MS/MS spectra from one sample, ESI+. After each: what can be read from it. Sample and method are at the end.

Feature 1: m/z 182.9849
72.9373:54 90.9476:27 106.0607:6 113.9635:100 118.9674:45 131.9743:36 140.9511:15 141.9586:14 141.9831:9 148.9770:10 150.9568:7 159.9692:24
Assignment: Reads as inorganic or metal-containing ion. Estimated probability 0.80. tR 12.5 min.

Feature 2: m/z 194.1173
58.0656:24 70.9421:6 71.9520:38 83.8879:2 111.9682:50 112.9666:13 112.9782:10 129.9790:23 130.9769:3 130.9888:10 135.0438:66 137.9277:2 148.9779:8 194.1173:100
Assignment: Likely formula C11H16NO2 ([M]+, ion C11H16NO2+). tR 12.3 min.

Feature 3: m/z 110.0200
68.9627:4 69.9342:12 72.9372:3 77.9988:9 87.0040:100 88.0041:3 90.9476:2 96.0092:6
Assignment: Reads as magnesium adduct ion (MgC2H4N3O+). This scan alone may not settle the call. Estimated probability 0.90. tR 12.3 min.

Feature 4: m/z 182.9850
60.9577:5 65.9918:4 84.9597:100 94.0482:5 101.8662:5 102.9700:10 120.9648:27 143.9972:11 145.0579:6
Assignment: Reads as inorganic or metal-containing ion. This scan alone may not settle the call. Estimated probability 0.78. tR 12.3 min.

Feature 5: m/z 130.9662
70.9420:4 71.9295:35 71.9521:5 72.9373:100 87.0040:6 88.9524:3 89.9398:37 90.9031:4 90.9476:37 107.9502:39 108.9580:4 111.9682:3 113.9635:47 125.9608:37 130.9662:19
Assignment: Reads as inorganic or metal-containing ion. Estimated probability 0.80. tR 12.3 min.

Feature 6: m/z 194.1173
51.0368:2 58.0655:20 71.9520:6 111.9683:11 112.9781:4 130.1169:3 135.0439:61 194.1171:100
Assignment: [M]+ of C11H16NO2; best candidate, uncertain: (4-carboxyphenyl)methyl-trimethylazanium, C[N+](C)(C)Cc1ccc(C(=O)O)cc1. Estimated probability 0.57. tR 12.5 min.
Chance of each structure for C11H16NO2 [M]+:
- (4-carboxyphenyl)methyl-trimethylazanium, C[N+](C)(C)Cc1ccc(C(=O)O)cc1: 57%
- (3-carboxyphenyl)methyl-trimethylazanium, C[N+](C)(C)Cc1cccc(C(=O)O)c1: 6%
- other: 37%

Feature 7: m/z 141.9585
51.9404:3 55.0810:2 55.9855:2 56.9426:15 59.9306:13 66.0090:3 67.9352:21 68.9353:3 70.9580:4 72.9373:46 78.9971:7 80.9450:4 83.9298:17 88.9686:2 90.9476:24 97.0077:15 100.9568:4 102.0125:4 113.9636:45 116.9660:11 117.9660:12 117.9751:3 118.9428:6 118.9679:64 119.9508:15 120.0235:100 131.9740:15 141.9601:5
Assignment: Reads as inorganic or metal-containing ion. Estimated probability 0.80. tR 12.5 min.

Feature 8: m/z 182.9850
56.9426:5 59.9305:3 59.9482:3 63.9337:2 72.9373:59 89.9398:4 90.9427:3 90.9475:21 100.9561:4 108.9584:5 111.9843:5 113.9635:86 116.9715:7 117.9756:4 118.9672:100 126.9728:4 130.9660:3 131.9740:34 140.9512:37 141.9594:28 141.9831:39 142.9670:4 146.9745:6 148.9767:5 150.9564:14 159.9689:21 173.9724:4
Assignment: Reads as inorganic or metal-containing ion. Estimated probability 0.80. tR 12.3 min.

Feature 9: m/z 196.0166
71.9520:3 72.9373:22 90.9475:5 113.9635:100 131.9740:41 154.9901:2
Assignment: Reads as inorganic or metal-containing ion. Estimated probability 0.80. tR 12.3 min.

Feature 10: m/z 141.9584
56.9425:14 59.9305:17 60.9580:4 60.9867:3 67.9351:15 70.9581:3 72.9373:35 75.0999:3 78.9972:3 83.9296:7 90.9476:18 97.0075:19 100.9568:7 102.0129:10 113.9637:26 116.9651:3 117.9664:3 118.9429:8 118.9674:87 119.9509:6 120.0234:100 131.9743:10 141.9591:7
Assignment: Reads as inorganic or metal-containing ion. Estimated probability 0.80. tR 12.3 min.

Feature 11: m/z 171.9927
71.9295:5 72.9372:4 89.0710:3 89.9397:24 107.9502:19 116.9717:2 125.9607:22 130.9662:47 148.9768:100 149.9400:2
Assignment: Reads as inorganic or metal-containing ion. Estimated probability 0.80. tR 12.4 min.

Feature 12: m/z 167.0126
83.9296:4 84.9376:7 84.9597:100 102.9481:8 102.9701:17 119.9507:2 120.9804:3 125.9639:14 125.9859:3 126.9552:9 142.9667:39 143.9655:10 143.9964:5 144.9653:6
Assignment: Reads as inorganic or metal-containing ion. Estimated probability 0.80. tR 12.3 min.

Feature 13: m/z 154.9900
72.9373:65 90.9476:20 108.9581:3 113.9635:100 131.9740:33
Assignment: Reads as inorganic or metal-containing ion. Estimated probability 0.80. tR 12.4 min.

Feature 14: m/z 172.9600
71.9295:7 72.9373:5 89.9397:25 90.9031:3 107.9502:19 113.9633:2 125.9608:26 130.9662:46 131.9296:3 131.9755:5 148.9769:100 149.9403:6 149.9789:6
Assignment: Reads as inorganic or metal-containing ion. Estimated probability 0.80. tR 12.3 min.

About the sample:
Mass spectrometer: Q Exactive
Sample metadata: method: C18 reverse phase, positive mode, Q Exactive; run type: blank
Title: CMI - SEED - Cecum Metabolomics
Keywords: rat, cecum, SEED, CMI
Repository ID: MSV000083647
